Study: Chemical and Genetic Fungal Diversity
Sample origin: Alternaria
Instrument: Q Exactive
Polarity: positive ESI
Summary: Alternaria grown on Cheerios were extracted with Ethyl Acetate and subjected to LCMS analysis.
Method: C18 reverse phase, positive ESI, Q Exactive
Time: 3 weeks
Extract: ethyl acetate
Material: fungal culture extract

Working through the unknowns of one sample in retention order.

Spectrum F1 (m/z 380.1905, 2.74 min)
  172.0966=100 [C8H14NO3+]
  129.0544=71 [C6H9O3+]
  171.0649=59 [C8H11O4+]
  143.0702=29 [C7H11O3+]
  151.0725=24
  99.0439=21 [C5H7O2+]
  83.0490=21 [C5H7O+]
  139.0726=19
  299.1119=15 [C14H19O7+ (C2H11NO2 lost)]
  101.0596=13 [C5H9O2+]
  363.1050=11
  156.0651=11 [C7H10NO3+]
  256.0969=10
  136.0755=8
Interpretation: Ion formula probably C16H30NO9+.

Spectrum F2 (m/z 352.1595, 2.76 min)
  129.0544=100 [C6H9O3+]
  101.0596=36 [C5H9O2+]
  171.0648=27 [C8H11O4+ (C6H15NO5 lost)]
  83.0490=19 [C5H7O+]
  192.9944=17
  143.0701=15 [C7H11O3+]
  299.1116=9 [C14H19O7+ (2 H2O + NH3 lost)]
  73.0283=8 [C3H5O2+]
  219.0098=8
  283.0255=6
  111.0440=6 [C6H7O2+]
  239.0910=5 [C12H15O5+ (C2H11NO4 lost)]
  265.0152=5
  257.1018=5 [C12H17O6+ (C2H9NO3 lost)]
Interpretation: Ion formula probably C14H26NO9+.

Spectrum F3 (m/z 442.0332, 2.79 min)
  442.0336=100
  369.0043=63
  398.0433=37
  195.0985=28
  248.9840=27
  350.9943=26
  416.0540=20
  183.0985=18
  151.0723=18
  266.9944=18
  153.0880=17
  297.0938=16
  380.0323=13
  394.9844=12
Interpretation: Likely iron adduct ion: FeC17H21NO7Cl+.
